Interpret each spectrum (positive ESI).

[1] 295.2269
High (> 20 %):
151.1118 [C10H15O+]; 165.1273 [C11H17O+]; 163.1105; 133.1006 [C10H13+]; 147.1165 [C11H15+]; 105.0704 [C8H9+]; 277.2167 [C18H29O2+ (loss of H2O)]; 93.0709 [C7H9+]; 107.0857 [C8H11+]; 81.0706 [C6H9+]; 119.0861 [C9H11+]; 91.0546 [C7H7+]; 95.0861 [C7H11+]; 179.1434 [C12H19O+]; 121.1008 [C9H13+]; 135.1178 [C10H15+]; 161.1331 [C12H17+]; 109.1009 [C8H13+]; 149.1331 [C11H17+]; 81.0337 [C5H5O+]; 111.0808 [C7H11O+]; 123.0808 [C8H11O+]
Annotation: A weak lead: FA 18:3;O, C18H30O3, [M+H]+. Estimated probability 0.69. Retention time: 317 s.

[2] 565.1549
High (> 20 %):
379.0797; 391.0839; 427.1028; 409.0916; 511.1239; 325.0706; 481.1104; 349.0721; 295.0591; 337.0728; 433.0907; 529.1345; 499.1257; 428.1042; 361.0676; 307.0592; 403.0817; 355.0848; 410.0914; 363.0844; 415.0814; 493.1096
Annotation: The ion is C26H29O14+. Retention time: 220 s.

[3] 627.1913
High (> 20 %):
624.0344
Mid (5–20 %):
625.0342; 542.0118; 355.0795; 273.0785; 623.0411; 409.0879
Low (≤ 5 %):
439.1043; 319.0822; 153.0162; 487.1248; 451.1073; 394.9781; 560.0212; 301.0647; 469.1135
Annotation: C28H35O16+; most likely C28H34O16 as [M+H]+. No structure assigned. Much of the strong signal is not assigned to this ion. Retention time: 214 s.

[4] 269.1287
High (> 20 %):
182.0836 [C12H10N2+•]; 197.0720 [C12H9N2O+ (loss of C4H8O)]; 219.0910; 251.1181 [C16H15N2O+ (loss of H2O)]; 198.0787 [C12H10N2O+•]; 233.1079 [C16H13N2+ (loss of 2 H2O)]; 223.1229 [C15H15N2+ (loss of CH2O2)]; 147.0435 [C9H7O2+]; 206.0834 [C14H10N2+•]; 207.0918 [C14H11N2+ (loss of C2H6O2)]; 221.1094; 183.0860
Mid (5–20 %):
130.0665; 193.0755 [C13H9N2+ (loss of C3H8O2)]; 181.0761 [C12H9N2+ (loss of C4H8O2)]; 169.0752; 220.0976; 191.0702; 131.0003; 269.1279 [C16H17N2O2+ (precursor)]; 222.1111; 195.0906
Annotation: [M+H]+ of C16H16N2O2; a weak lead is 5-(9H-pyrido[3,4-b]indol-1-yl)pent-2-ene-1,5-diol, OCC=CCC(O)c1nccc2c1[nH]c1ccccc12 or something close to it. Likely class: Harmala alkaloids. Estimated probability 0.50. Retention time: 223 s.
Chance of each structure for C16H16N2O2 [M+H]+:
5-(9H-pyrido[3,4-b]indol-1-yl)pent-2-ene-1,5-diol, OCC=CCC(O)c1nccc2c1[nH]c1ccccc12, p=0.40
[(2R,5S)-5-(9H-pyrido[3,4-b]indol-1-yl)oxolan-2-yl]methanol, OCC1CCC(c2nccc3c2[nH]c2ccccc23)O1, p=0.08
C=C(CO)CC(O)c1nccc2c1[nH]c1ccccc12 (in silico), p=0.04
other, p=0.48

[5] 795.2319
High (> 20 %):
795.2315 [C34H44NaO20+ (precursor)]; 347.0766 [C17H15O8+]
Mid (5–20 %):
487.1230; 348.0762; 633.1788 [C28H34NaO15+]; 705.9812; 271.0813 [C12H15O7+]
Low (≤ 5 %):
793.2185; 127.0397 [C6H7O3+]; 483.1164; 349.0824; 177.0042 [C5H5O7+]; 634.1867; 581.1173 [C25H25O16+]
Annotation: Best ion formula, uncertain: C34H44NaO20+. Estimated probability 0.68. Retention time: 227 s.

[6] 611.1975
High (> 20 %):
303.0865 [C16H15O6+]
Mid (5–20 %):
304.0901; 153.0184 [C7H5O4+]; 177.0548 [C10H9O3+]; 195.0290 [C9H7O5+]; 263.0557 [C13H11O6+]
Low (≤ 5 %):
85.0289 [C4H5O2+]; 129.0546
Annotation: [M+H]+ of C28H34O15; a weak lead is Hesperidin, COc1ccc(C2CC(=O)c3c(O)cc(OC4OC(COC5OC(C)C(O)C(O)C5O)C(O)C(O)C4O)cc3O2)cc1O or something close to it. Likely class: Flavonoids. Estimated probability 0.52. Retention time: 250 s.
Chance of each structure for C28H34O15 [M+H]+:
Hesperidin, COc1ccc(C2CC(=O)c3c(O)cc(OC4OC(COC5OC(C)C(O)C(O)C5O)C(O)C(O)C4O)cc3O2)cc1O, p=0.52
Neohesperidin, COc1ccc(C2CC(=O)c3c(O)cc(OC4OC(CO)C(O)C(O)C4OC4OC(C)C(O)C(O)C4O)cc3O2)cc1O, p=0.15
other, p=0.33

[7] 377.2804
High (> 20 %):
359.2695 [C22H35N2O2+ (loss of H2O)]; 342.2436 [C22H32NO2+ (loss of H2O + NH3)]; 201.0910 [C13H13O2+]; 243.1749 [C17H23O+]; 271.1700; 147.0793; 163.0742; 215.1068; 187.1110; 175.0737; 197.0978; 173.0964 [C12H13O+]; 159.0798 [C11H11O+]
Mid (5–20 %):
203.1082; 175.1098; 95.0856 [C7H11+]; 107.0857 [C8H11+]; 225.1609 [C12H21N2O2+]; 121.1008 [C9H13+]; 145.1009 [C11H13+]; 343.2472; 253.1585
Annotation: C22H37N2O3+; most likely C22H36N2O3 as [M+H]+. No structure assigned. Estimated probability 0.71. Retention time: 310 s.

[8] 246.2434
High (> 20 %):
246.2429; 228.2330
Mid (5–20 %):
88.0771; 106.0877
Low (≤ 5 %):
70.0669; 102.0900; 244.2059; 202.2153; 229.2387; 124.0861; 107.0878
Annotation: The ion is C14H32NO2+. This scan alone may not settle the call. Retention time: 310 s.

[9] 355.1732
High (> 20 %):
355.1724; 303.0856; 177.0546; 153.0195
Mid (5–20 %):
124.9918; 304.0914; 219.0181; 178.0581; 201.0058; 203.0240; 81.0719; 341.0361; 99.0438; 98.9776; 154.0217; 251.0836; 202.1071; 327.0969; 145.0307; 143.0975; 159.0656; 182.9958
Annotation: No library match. Formula: undetermined. Fragments with one fitting formula: 159.0656 C7H11O4+. Retention time: 250 s.

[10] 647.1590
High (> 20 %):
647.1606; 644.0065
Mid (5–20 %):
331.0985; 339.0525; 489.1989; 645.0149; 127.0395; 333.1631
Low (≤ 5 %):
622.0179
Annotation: The ion is C28H32NaO16+. Retention time: 247 s.

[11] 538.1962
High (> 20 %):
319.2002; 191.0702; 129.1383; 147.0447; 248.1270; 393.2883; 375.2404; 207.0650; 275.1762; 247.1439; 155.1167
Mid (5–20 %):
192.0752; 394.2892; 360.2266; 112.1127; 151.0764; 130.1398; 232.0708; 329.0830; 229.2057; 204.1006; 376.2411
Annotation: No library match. Formula: undetermined. Fragments with one fitting formula: 129.1383 C7H17N2+, 112.1127 C7H14N+. Retention time: 219 s.

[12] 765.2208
High (> 20 %):
765.2206 [C33H42NaO19+ (precursor)]
Mid (5–20 %):
331.1006 [C12H20NaO9+]
Low (≤ 5 %):
457.1106 [C21H22NaO10+]; 603.1661; 273.0762 [C15H13O5+]; 483.1124; 458.1171; 140.0692; 604.1737; 332.1077; 141.0704 [C11H9+]; 484.1173; 619.1676 [C29H31O15+]; 473.0730 [C22H17O12+]
Annotation: [M+Na]+ of C33H42O19; a weak lead is CC1OC(OC2C(Oc3cc(O)c4c(c3)OC(c3ccc(OC5OC(CO)C(O)C(O)C5O)cc3)CC4=O)OC(CO)C(O)C2O)C(O)C(O)C1O or something close to it. Likely class: Flavonoids. Estimated probability 0.51. Retention time: 213 s.
Chance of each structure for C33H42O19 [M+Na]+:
CC1OC(OC2C(Oc3cc(O)c4c(c3)OC(c3ccc(OC5OC(CO)C(O)C(O)C5O)cc3)CC4=O)OC(CO)C(O)C2O)C(O)C(O)C1O, p=0.08
CC1OC(OCC2OC(Oc3cc(O)c4c(c3)OC(c3ccc(OC5OC(CO)C(O)C(O)C5O)cc3)CC4=O)C(O)C(O)C2O)C(O)C(O)C1O, p=0.05
other, p=0.87

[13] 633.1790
High (> 20 %):
633.1793 [C28H34NaO15+ (precursor)]
Mid (5–20 %):
303.0871 [C16H15O6+]; 331.1004 [C12H20NaO9+]
Low (≤ 5 %):
483.1119 [C19H24NaO13+]; 476.1150 [C17H25NaO14+•]; 325.0706 [C18H13O6+]; 153.0183 [C7H5O4+]; 304.0900; 377.0543 [C8H18NaO15+]; 332.1041; 359.0449 [C8H16NaO14+]; 487.1214 [C22H24NaO11+]; 341.0330 [C8H14NaO13+]; 503.0867; 177.0543 [C10H9O3+]; 395.0655; 484.1157; 337.0548; 129.0548 [C6H9O3+]; 419.0671; 401.0790; 477.1189
Annotation: [M+Na]+ of C28H34O15; probably Neohesperidin, COc1ccc(C2CC(=O)c3c(O)cc(OC4OC(CO)C(O)C(O)C4OC4OC(C)C(O)C(O)C4O)cc3O2)cc1O or a near isomer. Likely class: Flavonoids. Estimated probability 0.88. Retention time: 250 s.
Chance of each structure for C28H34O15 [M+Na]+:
Neohesperidin, COc1ccc(C2CC(=O)c3c(O)cc(OC4OC(CO)C(O)C(O)C4OC4OC(C)C(O)C(O)C4O)cc3O2)cc1O, p=0.10
Hesperidin, COc1ccc(C2CC(=O)c3c(O)cc(OC4OC(COC5OC(C)C(O)C(O)C5O)C(O)C(O)C4O)cc3O2)cc1O, p=0.06
COc1cc(C2CC(=O)c3c(O)cc(OC4OC(CO)C(O)C(O)C4OC4OC(C)C(O)C(O)C4O)cc3O2)ccc1O, p=0.06
COc1ccc(C=CC(=O)c2c(O)cc(OC3OC(CO)C(O)C(O)C3OC3OC(C)C(O)C(O)C3O)cc2O)cc1O, p=0.06
Clematin, COc1cc(C2CC(=O)c3c(O)cc(OC4OC(COC5OC(C)C(O)C(O)C5O)C(O)C(O)C4O)cc3O2)ccc1O, p=0.04
other, p=0.68

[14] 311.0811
High (> 20 %):
156.0766 [C6H10N3O2+ (piece *Nc1cc(OC)nc(OC)n1)]; 156.0114 [C6H6NO2S+ (piece *S(=O)(=O)c1ccc(N)cc1)]; 108.0445 [C6H6NO+]
Mid (5–20 %):
92.0499 [C6H6N+ (piece *c1ccc(N)cc1)]; 311.0806 [C12H15N4O4S+ (precursor)]; 245.1033 [C12H13N4O2+ (loss of H2O2S)]; 154.0613 [C6H8N3O2+ (piece *Nc1cc(OC)nc(OC)n1)]; 218.0229 [C6H8N3O4S+ (piece *S(=O)(=O)Nc1cc(OC)nc(OC)n1)]; 173.0580; 155.0685; 157.0800; 230.0796
Low (≤ 5 %):
141.0533; 127.0499
Annotation: [M+H]+ of C12H14N4O4S, probably Sulfadimethoxine, COc1cc(NS(=O)(=O)c2ccc(N)cc2)nc(OC)n1. Likely class: Benzene and substituted derivatives. Estimated probability 0.79. Retention time: 270 s.
Chance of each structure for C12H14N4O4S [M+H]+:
Sulfadimethoxine, COc1cc(NS(=O)(=O)c2ccc(N)cc2)nc(OC)n1, p=0.79
sulphamoprine, COc1cc(OC)nc(NS(=O)(=O)c2ccc(N)cc2)n1, p=0.09
Sulfadoxine, COc1ncnc(NS(=O)(=O)c2ccc(N)cc2)c1OC, p=0.05
other, p=0.07

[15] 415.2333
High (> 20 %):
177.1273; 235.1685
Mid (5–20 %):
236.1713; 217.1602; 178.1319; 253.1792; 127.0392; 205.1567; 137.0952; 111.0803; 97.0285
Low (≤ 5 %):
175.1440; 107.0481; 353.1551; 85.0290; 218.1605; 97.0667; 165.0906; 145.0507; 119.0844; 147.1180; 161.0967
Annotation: The ion is C21H35O8+. This scan alone may not settle the call. Retention time: 230 s.

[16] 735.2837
High (> 20 %):
735.2823 [C34H48NaO16+ (precursor)]; 555.2207 [C28H36NaO10+]; 511.2296 [C27H36NaO8+]; 203.0526 [C6H12NaO6+]; 451.2098 [C25H32NaO6+]
Mid (5–20 %):
556.2229; 691.2928 [C33H48NaO14+ (loss of CO2)]; 573.2293; 495.1989 [C26H32NaO8+]; 512.2340; 692.2993; 493.2182; 433.2000 [C25H30NaO5+]; 452.2131; 459.2010
Low (≤ 5 %):
574.2374; 557.2271; 675.2625 [C32H44NaO14+ (loss of C2H4O2)]; 477.2059; 434.2004; 717.2690; 513.2131 [C28H33O9+]
Annotation: [M+Na]+ of C34H48O16; a weak lead is Nomilinic acid glycoside, CC(=O)OC(CC(=O)O)C1(C)C(C(C)(C)O)CC(=O)C2(C)C1CCC(C)(C(OC1OC(CO)C(O)C(O)C1O)c1ccoc1)C21OC1C(=O)O or something close to it. Estimated probability 0.52. Retention time: 262 s.
Chance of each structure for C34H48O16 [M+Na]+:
Nomilinic acid glycoside, CC(=O)OC(CC(=O)O)C1(C)C(C(C)(C)O)CC(=O)C2(C)C1CCC(C)(C(OC1OC(CO)C(O)C(O)C1O)c1ccoc1)C21OC1C(=O)O, p=0.15
other, p=0.85

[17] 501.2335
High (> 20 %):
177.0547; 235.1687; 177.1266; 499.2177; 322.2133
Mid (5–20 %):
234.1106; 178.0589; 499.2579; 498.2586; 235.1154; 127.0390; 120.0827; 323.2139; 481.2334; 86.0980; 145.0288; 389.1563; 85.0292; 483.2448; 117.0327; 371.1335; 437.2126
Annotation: Best ion formula, uncertain: C24H37O11+. Retention time: 247 s.

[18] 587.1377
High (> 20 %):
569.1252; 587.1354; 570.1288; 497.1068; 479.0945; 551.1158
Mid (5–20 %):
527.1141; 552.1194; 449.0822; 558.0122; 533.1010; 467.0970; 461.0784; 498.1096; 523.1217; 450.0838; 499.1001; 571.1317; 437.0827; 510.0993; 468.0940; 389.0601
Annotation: The ion is C26H28NaO14+. This scan alone may not settle the call. Retention time: 220 s.

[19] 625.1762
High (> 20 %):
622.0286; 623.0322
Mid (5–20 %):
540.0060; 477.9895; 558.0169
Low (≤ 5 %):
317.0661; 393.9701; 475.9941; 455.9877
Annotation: The ion is C28H33O16+. Much of the strong signal is not assigned to this ion. Retention time: 246 s.

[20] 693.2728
High (> 20 %):
693.2709 [C32H46NaO15+ (precursor)]; 203.0532 [C6H12NaO6+]; 513.2079; 469.2197 [C25H34NaO7+]; 649.2821 [C31H46NaO13+ (loss of CO2)]
Mid (5–20 %):
451.2090 [C25H32NaO6+]; 514.2126; 531.2224 [C26H36NaO10+]; 511.1982; 470.2207; 691.2562; 650.2864; 675.2653 [C32H44NaO14+ (loss of H2O)]; 532.2186
Low (≤ 5 %):
439.2056; 452.2150; 433.2061; 622.0299; 361.1992 [C19H30NaO5+]; 468.1956; 417.1977 [C16H33O12+]; 631.2614 [C29H43O15+ (loss of C3H3Na)]
Annotation: [M+Na]+ of C32H46O15; a weak lead is CC(C)(O)C1CC(=O)C2(C)C(CCC(C)(C(OC3OC(CO)C(O)C(O)C3O)c3ccoc3)C23OC3C(=O)O)C1(C)C(O)CC(=O)O or something close to it. Estimated probability 0.50. Retention time: 240 s.

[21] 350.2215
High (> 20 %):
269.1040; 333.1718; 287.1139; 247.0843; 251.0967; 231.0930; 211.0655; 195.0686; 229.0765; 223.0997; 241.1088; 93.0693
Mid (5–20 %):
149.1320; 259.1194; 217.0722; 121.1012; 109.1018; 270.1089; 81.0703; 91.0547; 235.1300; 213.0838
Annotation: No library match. Formula: undetermined. Fragments with one fitting formula: 121.1012 C9H13+, 109.1018 C8H13+, 91.0547 C7H7+, 81.0703 C6H9+. Retention time: 319 s.

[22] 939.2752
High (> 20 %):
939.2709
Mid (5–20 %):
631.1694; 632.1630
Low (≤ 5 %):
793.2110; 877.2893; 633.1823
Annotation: C40H52NaO24+; most likely C40H52O24 as [M+Na]+. No structure assigned. Estimated probability 0.78. Retention time: 239 s.

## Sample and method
Source given for the study: food metagenome
Acquired on: maXis
Preparation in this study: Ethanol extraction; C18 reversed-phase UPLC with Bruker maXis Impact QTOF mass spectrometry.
Method: C18 RP-UPLC, Bruker maXis Impact QTOF
Extract: ethanol
Material: food
Title: ONR - Human Diet - QTOF
Repository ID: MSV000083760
